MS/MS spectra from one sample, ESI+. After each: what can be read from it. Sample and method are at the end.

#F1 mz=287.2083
{"msms": [[99.0808, 4, "C6H11O+ (*C(=O)CCCCC)"], [112.0868, 20, "C5H10N3+ loss of C8H17NO3"], [113.0596, 6, "C6H9O2+ loss of C7H18N4O"], [115.0861, 6, "C5H11N2O+ loss of C8H16N2O2"], [116.1075, 3], [130.0861, 40, "C6H12NO2+ loss of C7H15N3O"], [131.0907, 3], [155.0817, 6, "C7H11N2O2+ loss of C6H16N2O"], [168.1387, 3], [172.1080, 100, "C7H14N3O2+ (*C(CCCN=C(N)N)C(=O)OC)"], [173.1113, 8], [210.1595, 3], [227.1761, 6, "C12H23N2O2+ loss of CH4N2O"], [228.1598, 34, "C12H22NO3+ (*CCCC(NC(=O)CCCCC)C(=O)OC)"], [229.1629, 4], [270.1819, 19, "C13H24N3O3+ loss of NH3"], [271.1846, 3], [287.2086, 28, "C13H27N4O3+ (precursor)"]]}
ID: Likely CCCCCC(=O)NC(CCCN=C(N)N)C(=O)OC (C13H26N4O3, [M+H]+). Likely class: Carboxylic acids and derivatives. (p = 0.77). Elutes at 212 s.
Structure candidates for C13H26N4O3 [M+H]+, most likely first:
- CCCCCC(=O)NC(CCCN=C(N)N)C(=O)OC: 0.77
- none of these: 0.23

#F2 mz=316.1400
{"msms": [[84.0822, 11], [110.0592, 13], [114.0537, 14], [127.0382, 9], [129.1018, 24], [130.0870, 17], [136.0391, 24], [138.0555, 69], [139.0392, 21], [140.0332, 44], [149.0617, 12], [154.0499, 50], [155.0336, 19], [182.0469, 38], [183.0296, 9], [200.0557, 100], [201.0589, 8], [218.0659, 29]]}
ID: Small ions: 154.0499 C7H8NO3+, 139.0392 C7H7O3+, 138.0555 C7H8NO2+. Candidate ion formulas, none certain: C14H22NO7+ (score 0.38, explains 47%). Elutes at 214 s.

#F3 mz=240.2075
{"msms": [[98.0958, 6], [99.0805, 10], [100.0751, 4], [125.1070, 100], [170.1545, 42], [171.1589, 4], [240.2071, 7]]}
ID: Candidate ion formulas, none certain: C13H26N3O+ (score 0.83, explains 92%). If right, neutral C13H25N3O, [M+H]+. Assuming C13H26N3O+: main product ions: 170.1545 C10H20NO+, 125.1070 C7H13N2+, 99.0805 C6H11O+, 98.0958 C6H12N+. Elutes at 225 s.

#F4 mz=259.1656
{"msms": [[83.0598, 9, "C4H7N2+ loss of C8H16O4"], [84.0446, 45, "C4H6NO+ loss of C8H17NO3"], [85.0501, 3], [99.0792, 2], [116.0706, 7, "C5H10NO2+ loss of C7H13NO2"], [116.1048, 7], [130.0510, 2], [143.0805, 16, "C6H11N2O2+ loss of C6H12O2"], [144.0654, 100, "C6H10NO3+ loss of C6H13NO"], [144.1038, 3], [145.0692, 3], [198.9308, 2], [234.9554, 2]]}
ID: [M+H]+ of C12H22N2O4; probably Gln-C7:0, CCCCCCC(=O)NC(CCC(N)=O)C(=O)O or a near isomer. Likely class: Carboxylic acids and derivatives. (p = 0.73). Elutes at 233 s.

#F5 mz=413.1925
{"msms": [[116.0704, 100, "C5H10NO2+"], [117.0756, 5], [136.0403, 11], [138.0555, 13, "C7H8NO2+"], [140.0348, 5, "C6H6NO3+"], [180.1012, 5, "C10H14NO2+"], [182.0436, 10], [200.0557, 19, "C8H10NO5+"], [202.0734, 6], [212.0988, 5], [224.0918, 18, "C11H14NO4+ loss of C8H15NO4"], [241.1177, 54, "C11H17N2O4+ loss of C8H12O4"], [242.1165, 6], [251.1033, 6, "C12H15N2O4+ loss of C7H14O4"], [268.0808, 5, "C12H14NO6+ loss of C7H15NO2"], [297.1071, 12, "C13H17N2O6+ loss of C6H12O2"], [298.0981, 10], [315.1189, 26, "C13H19N2O7+ loss of C6H10O"]]}
ID: Best ion formula, uncertain: C19H29N2O8+. (p = 0.54). Elutes at 235 s.

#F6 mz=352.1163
{"msms": [[99.0801, 27, "C6H11O+"], [116.1069, 15, "C6H14NO+"], [156.0234, 12], [157.0064, 13], [162.0334, 16], [164.0327, 13, "C6H7NNaO3+ loss of C12H12O2"], [172.9983, 16], [174.0303, 11, "C10H6O3+•"], [174.9958, 13], [190.0274, 31], [200.0128, 16], [200.9969, 11], [218.0215, 22], [236.0323, 100, "C12H7NNaO3+ loss of C6H12O2"], [238.0297, 35], [254.0420, 28, "C12H9NNaO4+ loss of C6H10O"], [256.0381, 12], [334.1087, 10]]}
ID: Best ion formula, uncertain: C18H19NNaO5+. (p = 0.54). Elutes at 246 s.

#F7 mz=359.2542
{"msms": [[86.0600, 100, "C4H8NO+"], [87.0441, 15, "C4H7O2+"], [87.0639, 7], [99.0788, 6], [104.0673, 6], [141.0918, 6, "C8H13O2+"], [176.1280, 10, "C8H18NO3+ loss of C10H17NO2"], [184.1347, 5], [202.1439, 22, "C10H20NO3+ loss of C8H15NO2"], [256.1901, 11, "C14H26NO3+ loss of C4H9NO2"], [359.2564, 17, "C18H35N2O5+ (precursor)"]]}
ID: Best ion formula, uncertain: C18H35N2O5+. Likely class: Carboxylic acids and derivatives. (p = 0.70). Elutes at 253 s.

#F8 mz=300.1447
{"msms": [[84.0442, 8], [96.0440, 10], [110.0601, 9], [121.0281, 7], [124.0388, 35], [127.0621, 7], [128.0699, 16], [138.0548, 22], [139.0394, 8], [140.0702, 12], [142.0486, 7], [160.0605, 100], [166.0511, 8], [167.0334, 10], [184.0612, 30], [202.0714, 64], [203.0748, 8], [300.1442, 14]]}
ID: Candidate ion formulas, none certain: C14H22NO6+ (score 0.64, explains 76%). Assuming C14H22NO6+: main product ions: 202.0714 C8H12NO5+, 184.0612 C8H10NO4+, 167.0334 C8H7O4+, 160.0605 C6H10NO4+, 139.0394 C7H7O3+, 121.0281 C7H5O2+. Elutes at 256 s.

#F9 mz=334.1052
{"msms": [[97.0633, 4, "C4H10NaO+"], [128.0459, 10], [146.0603, 100, "C9H8NO+ loss of C9H9NaO3"], [147.0644, 18], [149.0580, 5, "C7H10NaO2+ loss of C11H7NO2"], [172.0138, 6], [173.0002, 5], [190.0253, 5], [219.0029, 6], [236.0330, 7], [279.1510, 4], [285.1097, 4]]}
ID: Best ion formula, uncertain: C18H17NNaO4+. Another ion of the same compound would help confirm this. (p = 0.70). Elutes at 257 s.

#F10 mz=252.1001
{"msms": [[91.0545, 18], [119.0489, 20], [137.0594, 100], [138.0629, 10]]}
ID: Small ions: 91.0545 C7H7+. Commonly read as 91.0545 (benzyl or tropylium), though other structures fit. Candidate ion formulas, none certain: C9H19NO5P+ (score 0.11, explains 75%). Elutes at 276 s.

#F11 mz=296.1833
{"msms": [[139.0059, 3], [149.1276, 4], [177.0938, 4], [224.1267, 16, "C10H19NNaO3+ loss of C4H8O"], [237.1100, 4, "C11H18NaO4+ loss of C3H9N"], [296.1846, 100, "C14H27NNaO4+ (precursor)"]]}
ID: Best ion formula, uncertain: C14H27NNaO4+. (p = 0.80). Elutes at 277 s.

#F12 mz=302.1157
{"msms": [[123.0436, 4, "C7H7O2+ loss of C8H14KNO"], [133.0280, 4, "C8H5O2+ loss of C7H16KNO"], [141.0108, 17, "C8H6K+ loss of C7H15NO3"], [143.0060, 4], [151.0394, 2], [152.0460, 6], [169.0046, 8, "C9H6KO+ loss of C6H15NO2"], [171.0030, 2], [187.0159, 100, "C9H8KO2+ loss of C6H13NO"], [188.0201, 8], [189.0131, 24], [204.0435, 4]]}
ID: C15H21KNO3+; most likely C15H21NO3 as [M+K]+. No structure assigned. (p = 0.72). Elutes at 279 s.
Structure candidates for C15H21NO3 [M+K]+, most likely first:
- Phe-C6:0, CCCCCC(=O)NC(Cc1ccccc1)C(=O)O: 0.31
- none of these: 0.69

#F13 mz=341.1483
{"msms": [[99.0804, 6, "C6H11O+"], [112.1146, 3], [128.1065, 4, "C7H14NO+"], [154.1216, 3], [156.1382, 100, "C9H18NO+ loss of C8H4NNaO3"], [157.1427, 9], [170.1546, 20], [171.1544, 5], [199.1789, 11], [225.0655, 4], [227.2112, 5], [243.0744, 23, "C11H12N2NaO3+ loss of C6H10O"], [244.0782, 4], [244.2402, 4], [324.3051, 3], [325.2857, 33], [326.2948, 5], [341.1481, 9, "C17H22N2NaO4+ (precursor)"]]}
ID: C17H22N2NaO4+; most likely C17H22N2O4 as [M+Na]+. No structure assigned. Another ion of the same compound would help confirm this. (p = 0.86). Elutes at 282 s.

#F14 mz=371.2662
{"msms": [[112.0864, 16, "C5H10N3+"], [114.1028, 10, "C5H12N3+"], [115.0858, 8, "C5H11N2O+"], [116.0697, 25, "C5H10NO2+"], [116.1061, 5, "C6H14NO+"], [130.0964, 5], [158.0924, 91, "C6H12N3O2+"], [170.1541, 6, "C10H20NO+"], [175.1190, 33, "C6H15N4O2+ loss of C12H20O2"], [213.1601, 10, "C11H21N2O2+ loss of C7H14N2O2"], [214.1438, 48, "C11H20NO3+ loss of C7H15N3O"], [215.1485, 7], [255.1824, 6, "C12H23N4O2+ loss of C6H12O2"], [256.1662, 40, "C12H22N3O3+ loss of C6H13NO"], [257.1709, 6], [273.1923, 100, "C12H25N4O3+ loss of C6H10O"], [274.1954, 16], [371.2657, 38, "C18H35N4O4+ (precursor)"]]}
ID: Best ion formula, uncertain: C18H35N4O4+. (p = 0.52). Elutes at 284 s.

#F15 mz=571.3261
{"msms": [[159.0932, 6], [209.0747, 4], [222.0873, 9, "C10H12N3O3+"], [232.0858, 7], [233.0932, 10, "C15H14NaO+"], [234.0855, 12, "C9H13N3NaO3+"], [276.0765, 4, "C16H10N3O2+"], [293.2216, 4], [294.2253, 16], [297.1172, 4], [297.1576, 100, "C16H22N2NaO2+"], [298.1587, 19], [299.1644, 5]]}
ID: C32H44N4NaO4+; most likely C16H22N2O2 as [2M+Na]+. No structure assigned. Likely class: Indoles and derivatives. Another ion of the same compound would help confirm this. (p = 0.83). Elutes at 306 s.

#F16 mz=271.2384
{"msms": [[85.0654, 4], [99.0791, 16], [116.1064, 6, "C6H14NO+ loss of C9H17NO"], [123.0784, 5], [128.1076, 5, "C7H14NO+ loss of C8H17NO"], [156.1381, 100, "C9H18NO+ loss of C6H13NO"], [157.1429, 8], [159.1090, 4], [160.0762, 10], [170.1544, 67, "C10H20NO+ loss of C5H11NO"], [171.1569, 11], [172.9882, 5], [173.1656, 21, "C9H21N2O+ loss of C6H10O"], [187.1809, 16, "C10H23N2O+ loss of C5H8O"], [188.1836, 5]]}
ID: C15H31N2O2+; most likely C15H30N2O2 as [M+H]+. No structure assigned. (p = 0.90). Elutes at 307 s.

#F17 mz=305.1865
{"msms": [[94.0648, 14, "C6H8N+"], [116.1071, 10, "C6H14NO+ loss of C11H11NO2"], [118.0653, 6, "C8H8N+ loss of C9H17NO3"], [120.0442, 25, "C7H6NO+ loss of C10H19NO2"], [130.0655, 20, "C9H8N+ loss of C8H17NO3"], [132.0446, 7, "C8H6NO+ loss of C9H19NO2"], [136.0754, 18, "C8H10NO+ loss of C9H15NO2"], [146.0603, 100, "C9H8NO+ loss of C8H17NO2"], [147.0639, 8], [150.0554, 9, "C8H8NO2+ loss of C9H17NO"], [158.0601, 71, "C10H8NO+ loss of C7H17NO2"], [159.0639, 6], [159.0922, 5, "C10H11N2+ loss of C7H14O3"], [163.0858, 3], [174.0553, 28, "C10H8NO2+ loss of C7H17NO"], [175.0881, 5], [188.0723, 5], [192.0658, 22, "C10H10NO3+ loss of C7H15N"]]}
ID: C17H25N2O3+; most likely C17H24N2O3 as [M+H]+. No structure assigned. (p = 0.84). Elutes at 309 s.
Structure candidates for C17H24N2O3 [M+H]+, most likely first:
- Tilisolol, Cn1cc(OCC(O)CNC(C)(C)C)c2ccccc2c1=O: 0.47
- none of these: 0.53

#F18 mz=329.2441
{"msms": [[97.0756, 2], [98.0599, 4], [99.0804, 12, "C6H11O+"], [115.0864, 100, "C5H11N2O+"], [116.0705, 80, "C5H10NO2+"], [116.1063, 4, "C6H14NO+"], [117.0737, 5], [133.0972, 26, "C5H13N2O2+ loss of C12H20O2"], [167.1542, 4], [168.1384, 77, "C10H18NO+ loss of C7H15NO3"], [169.1414, 8], [185.1650, 7, "C10H21N2O+ loss of C7H12O3"], [195.1493, 12, "C11H19N2O+ loss of C6H14O3"], [213.1600, 17, "C11H21N2O2+ loss of C6H12O2"], [214.1439, 24, "C11H20NO3+ loss of C6H13NO"], [215.1478, 2], [231.1709, 77, "C11H23N2O3+ loss of C6H10O"], [232.1741, 8]]}
ID: Tentatively 2,5-bis(hexanoylamino)pentanoic acid, CCCCCC(=O)NCCCC(NC(=O)CCCCC)C(=O)O (C17H32N2O4, [M+H]+). Likely class: Carboxylic acids and derivatives. (p = 0.65). Elutes at 312 s.
Structure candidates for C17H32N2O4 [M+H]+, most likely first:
- 2,5-bis(hexanoylamino)pentanoic acid, CCCCCC(=O)NCCCC(NC(=O)CCCCC)C(=O)O: 0.65
- 5-amino-2-[di(hexanoyl)amino]pentanoic acid, CCCCCC(=O)N(C(=O)CCCCC)C(CCCN)C(=O)O: 0.08
- none of these: 0.27

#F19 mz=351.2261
{"msms": [[207.1470, 40, "C10H20N2NaO+ loss of C7H12O3"], [208.1307, 50, "C10H19NNaO2+ loss of C7H13NO2"], [209.1338, 7], [235.1411, 2], [236.1257, 4, "C11H19NNaO3+ loss of C6H13NO"], [253.1522, 56, "C11H22N2NaO3+ loss of C6H10O"], [254.1575, 6], [305.2217, 2], [333.2158, 2], [341.2084, 2], [351.2261, 100, "C17H32N2NaO4+ (precursor)"]]}
ID: Tentatively 2,5-bis(hexanoylamino)pentanoic acid, CCCCCC(=O)NCCCC(NC(=O)CCCCC)C(=O)O (C17H32N2O4, [M+Na]+). (p = 0.65). Elutes at 312 s.
Structure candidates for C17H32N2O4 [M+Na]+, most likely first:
- 2,5-bis(hexanoylamino)pentanoic acid, CCCCCC(=O)NCCCC(NC(=O)CCCCC)C(=O)O: 0.65
- none of these: 0.35

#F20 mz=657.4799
{"msms": [[115.0866, 14, "C5H11N2O+"], [116.0704, 3], [168.1385, 41, "C10H18NO+"], [169.1421, 5], [185.1652, 6, "C10H21N2O+"], [195.1500, 4], [213.1602, 32, "C11H21N2O2+"], [214.1478, 4], [214.1603, 5], [231.1708, 100, "C11H23N2O3+"], [232.1740, 13], [311.2331, 12, "C17H31N2O3+"], [312.2370, 2], [329.2444, 72, "C17H33N2O4+"], [330.2473, 14]]}
ID: C34H65N4O8+; most likely C17H32N2O4 as [2M+H]+. No structure assigned. Another ion of the same compound would help confirm this. (p = 0.75). Elutes at 313 s.

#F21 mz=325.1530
{"msms": [[123.0815, 9], [132.0816, 5, "C9H10N+ loss of C8H12NNaO3"], [135.0858, 5], [159.0921, 9, "C10H11N2+ loss of C7H11NaO3"], [172.0647, 5], [181.0734, 20, "C10H10N2Na+ loss of C7H12O3"], [182.0586, 6], [183.0598, 4], [189.0524, 7, "C9H10NaO3+ loss of C8H12N2"], [210.0554, 14], [217.0607, 5, "C11H9N2O3+ loss of C6H13Na"], [227.0787, 47, "C11H12N2NaO2+ loss of C6H10O"], [268.1080, 5], [286.1090, 12], [297.1291, 6], [298.1318, 7], [308.1120, 5], [325.1524, 100, "C17H22N2NaO3+ (precursor)"]]}
ID: C17H22N2NaO3+; most likely C17H22N2O3 as [M+Na]+. No structure assigned. (p = 0.88). Elutes at 320 s.
Structure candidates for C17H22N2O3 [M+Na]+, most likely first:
- CC(C)C(C)C(=O)NC(Cc1c[nH]c2ccccc12)C(=O)O: 0.04
- 3-(1H-indol-3-yl)-2-(2-methylpentanoylamino)propanoic acid, CCCC(C)C(=O)NC(Cc1c[nH]c2ccccc12)C(=O)O: 0.04
- 2-(hexanoylamino)-3-(1H-indol-3-yl)propanoic acid, CCCCCC(=O)NC(Cc1c[nH]c2ccccc12)C(=O)O (in silico): 0.03
- none of these: 0.89

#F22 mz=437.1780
{"msms": [[99.0801, 6, "C6H11O+"], [120.9950, 9, "C3H5O3S+"], [122.0269, 15, "C3H8NO2S+"], [131.9930, 2], [151.9836, 9, "C3H6NO2S2+"], [154.0000, 5, "C3H8NO2S2+"], [168.1025, 7, "C9H14NO2+"], [172.0791, 8, "C8H14NOS+"], [177.9991, 8, "C5H8NO2S2+"], [195.0258, 3], [202.0903, 2], [218.0851, 100, "C9H16NO3S+"], [219.0879, 11], [220.0997, 14, "C9H18NO3S+"], [241.0319, 14, "C6H13N2O4S2+ loss of C12H20O2"], [339.1054, 6, "C12H23N2O5S2+ loss of C6H10O"]]}
ID: Tentatively CCCCCC(=O)NC(CSSCC(NC(=O)CCCCC)C(=O)O)C(=O)O (C18H32N2O6S2, [M+H]+). Likely class: Carboxylic acids and derivatives. (p = 0.65). Elutes at 325 s.
Structure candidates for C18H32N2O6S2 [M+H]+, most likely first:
- CCCCCC(=O)NC(CSSCC(NC(=O)CCCCC)C(=O)O)C(=O)O: 0.65
- CC(C)(C)CC(=O)NC(CSSCC(NC(=O)CC(C)(C)C)C(=O)O)C(=O)O: 0.04
- none of these: 0.31

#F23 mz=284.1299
{"msms": [[97.0644, 7, "C6H9O+ loss of C6H14NNaO2S"], [123.0808, 4, "C8H11O+ loss of C4H12NNaO2S"], [128.1061, 4], [168.1363, 5, "C8H19NNaO+ loss of C4H4O2S"], [170.1544, 100, "C10H20NO+ loss of C2H3NaO2S"], [171.1579, 13], [187.1814, 39], [188.1824, 5]]}
ID: Best ion formula, uncertain: C12H23NNaO3S+. Another ion of the same compound would help confirm this. (p = 0.69). Elutes at 328 s.

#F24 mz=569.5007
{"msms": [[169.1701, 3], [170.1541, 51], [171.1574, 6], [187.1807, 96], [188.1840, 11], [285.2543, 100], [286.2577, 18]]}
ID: Possibly a dimer of the ion at 285.2543. Small ions: 170.1541 C10H20NO+. Candidate ion formulas, none certain: C32H65N4O4+ (score 0.10, explains 76%). Elutes at 331 s.

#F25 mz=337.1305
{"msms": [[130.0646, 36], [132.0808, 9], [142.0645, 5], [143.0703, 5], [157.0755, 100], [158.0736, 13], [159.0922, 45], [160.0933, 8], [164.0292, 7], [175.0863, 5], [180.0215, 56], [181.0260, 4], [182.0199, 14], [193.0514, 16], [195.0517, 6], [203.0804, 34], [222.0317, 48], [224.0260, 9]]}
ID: Small ions: 159.0922 C10H11N2+, 157.0755 C10H9N2+, 132.0808 C9H10N+, 130.0646 C9H8N+. Commonly read as 159.0922 (tryptophan immonium), 130.0646 (indole methylene), though other structures fit. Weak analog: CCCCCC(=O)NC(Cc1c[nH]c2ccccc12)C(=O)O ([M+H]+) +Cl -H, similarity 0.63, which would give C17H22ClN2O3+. Elutes at 336 s.

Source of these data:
Acquired on: maXis
Preparation in this study: Fatty acids chemically coupled to amines; crude mixtures analysed by LC-MS/MS on a Bruker maXis Q-ToF in positive mode, Kinetex polar C18 column, water/acetonitrile with 0.1% formic acid gradient.
Method: LC-MS/MS positive mode, maXis Q-ToF
Material: synthetic N-acyl amide mixture from C6:0 fatty acid
Run type: standard
Dataset: Synthetic mixtures of acyl amides
Tags: acyl amides, lipid
MassIVE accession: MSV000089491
